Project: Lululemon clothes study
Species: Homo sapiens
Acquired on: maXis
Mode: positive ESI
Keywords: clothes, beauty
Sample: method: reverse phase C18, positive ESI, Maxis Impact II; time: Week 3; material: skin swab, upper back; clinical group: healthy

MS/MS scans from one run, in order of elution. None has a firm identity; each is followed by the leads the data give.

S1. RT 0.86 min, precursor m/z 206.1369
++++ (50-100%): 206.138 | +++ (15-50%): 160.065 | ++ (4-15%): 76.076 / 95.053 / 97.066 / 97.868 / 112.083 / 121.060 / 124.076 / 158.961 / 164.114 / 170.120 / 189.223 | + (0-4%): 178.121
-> Ion formula probably C9H20NO4+. This scan alone may not settle the call.

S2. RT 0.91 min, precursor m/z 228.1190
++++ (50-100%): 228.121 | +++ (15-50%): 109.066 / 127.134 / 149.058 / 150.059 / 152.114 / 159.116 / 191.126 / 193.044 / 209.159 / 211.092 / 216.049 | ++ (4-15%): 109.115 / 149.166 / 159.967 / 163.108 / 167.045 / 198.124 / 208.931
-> Precursor loses NH3 to 211.092. Ion formula probably C9H19NNaO4+. This ion alone may not settle the call.

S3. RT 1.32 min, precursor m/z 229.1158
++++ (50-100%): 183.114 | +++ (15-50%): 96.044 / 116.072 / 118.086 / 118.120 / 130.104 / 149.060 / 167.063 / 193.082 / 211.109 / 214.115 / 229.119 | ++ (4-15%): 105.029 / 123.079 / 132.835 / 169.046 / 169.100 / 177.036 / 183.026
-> Likely formula C10H16N2O4 ([M+H]+, ion C10H17N2O4+). Class: Carboxylic acids and derivatives. This scan alone may not settle the call.
Ranked candidates for C10H16N2O4 [M+H]+: Pyroglutamylvaline, CC(C)C(NC(=O)C1CCC(=O)N1)C(=O)O 0.24; other 0.76
